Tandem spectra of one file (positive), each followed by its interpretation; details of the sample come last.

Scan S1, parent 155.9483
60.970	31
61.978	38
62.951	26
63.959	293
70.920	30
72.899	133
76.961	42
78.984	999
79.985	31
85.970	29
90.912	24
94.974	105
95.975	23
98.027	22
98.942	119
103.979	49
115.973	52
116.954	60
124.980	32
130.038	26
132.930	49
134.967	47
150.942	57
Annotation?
Likely inorganic or metal-containing ion. Elutes at 2.1 min.

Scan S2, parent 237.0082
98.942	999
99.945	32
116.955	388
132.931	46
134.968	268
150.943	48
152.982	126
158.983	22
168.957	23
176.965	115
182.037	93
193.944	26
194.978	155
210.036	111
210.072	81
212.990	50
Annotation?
Likely inorganic or metal-containing ion. Elutes at 2.2 min.

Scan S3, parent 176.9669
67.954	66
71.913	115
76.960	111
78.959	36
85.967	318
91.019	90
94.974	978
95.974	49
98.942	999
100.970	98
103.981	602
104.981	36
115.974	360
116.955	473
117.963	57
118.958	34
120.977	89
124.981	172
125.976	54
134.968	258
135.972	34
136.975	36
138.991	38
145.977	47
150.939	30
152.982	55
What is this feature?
Likely inorganic or metal-containing ion. Elutes at 2.2 min.

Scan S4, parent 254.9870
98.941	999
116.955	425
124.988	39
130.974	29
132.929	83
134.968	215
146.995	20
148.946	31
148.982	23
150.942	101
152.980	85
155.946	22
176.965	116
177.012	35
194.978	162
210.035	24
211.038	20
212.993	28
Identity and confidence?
Likely inorganic or metal-containing ion. Elutes at 2.3 min.

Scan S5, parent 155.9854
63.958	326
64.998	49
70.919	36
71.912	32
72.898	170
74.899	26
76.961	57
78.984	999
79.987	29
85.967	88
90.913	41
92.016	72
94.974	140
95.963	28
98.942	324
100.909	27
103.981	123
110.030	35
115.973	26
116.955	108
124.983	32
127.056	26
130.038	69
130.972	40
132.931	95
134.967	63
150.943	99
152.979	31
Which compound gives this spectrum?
Likely inorganic or metal-containing ion. Elutes at 2.4 min.

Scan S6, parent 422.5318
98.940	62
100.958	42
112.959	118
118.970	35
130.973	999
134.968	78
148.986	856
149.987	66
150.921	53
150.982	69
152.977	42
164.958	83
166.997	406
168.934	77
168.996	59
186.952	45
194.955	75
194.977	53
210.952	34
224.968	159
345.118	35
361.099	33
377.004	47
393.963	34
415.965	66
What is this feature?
Likely inorganic or metal-containing ion. Elutes at 2.9 min.

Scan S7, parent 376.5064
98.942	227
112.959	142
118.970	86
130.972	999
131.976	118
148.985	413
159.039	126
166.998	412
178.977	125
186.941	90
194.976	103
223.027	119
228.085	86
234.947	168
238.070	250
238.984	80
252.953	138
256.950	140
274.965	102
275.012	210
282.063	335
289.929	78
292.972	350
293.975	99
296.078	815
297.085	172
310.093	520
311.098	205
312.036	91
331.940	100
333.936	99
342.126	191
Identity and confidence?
Likely inorganic or metal-containing ion. A better scan would help confirm this. Elutes at 3.0 min.

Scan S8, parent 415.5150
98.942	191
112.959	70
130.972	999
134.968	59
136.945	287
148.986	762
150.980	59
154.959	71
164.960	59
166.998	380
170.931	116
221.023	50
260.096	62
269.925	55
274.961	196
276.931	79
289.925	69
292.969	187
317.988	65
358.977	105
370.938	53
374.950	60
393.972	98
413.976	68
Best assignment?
Likely inorganic or metal-containing ion. Elutes at 3.0 min.

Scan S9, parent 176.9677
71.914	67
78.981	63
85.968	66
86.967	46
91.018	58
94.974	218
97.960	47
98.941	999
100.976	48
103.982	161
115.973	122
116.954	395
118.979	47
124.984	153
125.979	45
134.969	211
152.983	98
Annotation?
Likely inorganic or metal-containing ion. Elutes at 3.1 min.

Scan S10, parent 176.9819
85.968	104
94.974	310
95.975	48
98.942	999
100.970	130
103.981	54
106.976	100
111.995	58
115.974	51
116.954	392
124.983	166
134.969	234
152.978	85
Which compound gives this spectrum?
Likely inorganic or metal-containing ion. Elutes at 3.2 min.

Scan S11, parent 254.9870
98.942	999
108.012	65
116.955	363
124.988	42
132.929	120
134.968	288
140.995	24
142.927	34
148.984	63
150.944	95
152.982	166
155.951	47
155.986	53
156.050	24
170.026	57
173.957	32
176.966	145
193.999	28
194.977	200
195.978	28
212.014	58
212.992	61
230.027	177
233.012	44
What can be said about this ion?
Likely inorganic or metal-containing ion. Elutes at 3.3 min.

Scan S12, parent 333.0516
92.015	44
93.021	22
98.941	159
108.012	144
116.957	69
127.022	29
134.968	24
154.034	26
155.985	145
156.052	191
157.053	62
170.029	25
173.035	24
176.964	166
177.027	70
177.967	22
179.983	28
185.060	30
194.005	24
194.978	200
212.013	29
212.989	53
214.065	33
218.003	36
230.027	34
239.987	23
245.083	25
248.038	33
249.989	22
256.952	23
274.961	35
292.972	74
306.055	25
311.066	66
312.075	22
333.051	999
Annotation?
Likely inorganic or metal-containing ion. Elutes at 3.3 min.

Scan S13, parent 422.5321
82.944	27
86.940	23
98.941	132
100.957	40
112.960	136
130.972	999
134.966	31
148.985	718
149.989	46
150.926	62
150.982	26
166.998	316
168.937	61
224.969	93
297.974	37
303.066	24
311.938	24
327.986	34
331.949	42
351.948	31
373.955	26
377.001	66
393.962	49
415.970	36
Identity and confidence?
Likely inorganic or metal-containing ion. Elutes at 3.5 min.

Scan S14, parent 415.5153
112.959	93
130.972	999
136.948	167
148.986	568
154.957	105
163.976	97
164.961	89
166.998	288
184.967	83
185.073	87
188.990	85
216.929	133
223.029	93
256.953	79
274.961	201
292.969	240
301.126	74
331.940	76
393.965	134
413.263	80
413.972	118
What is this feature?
Likely inorganic or metal-containing ion. Elutes at 3.5 min.

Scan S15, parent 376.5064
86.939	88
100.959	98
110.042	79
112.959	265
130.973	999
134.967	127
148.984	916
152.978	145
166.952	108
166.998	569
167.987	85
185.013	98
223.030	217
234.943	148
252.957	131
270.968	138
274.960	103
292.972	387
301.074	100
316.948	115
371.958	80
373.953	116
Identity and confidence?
Likely inorganic or metal-containing ion. Elutes at 3.6 min.

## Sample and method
Instrument: impact HD
Run type: pooled QC
Project: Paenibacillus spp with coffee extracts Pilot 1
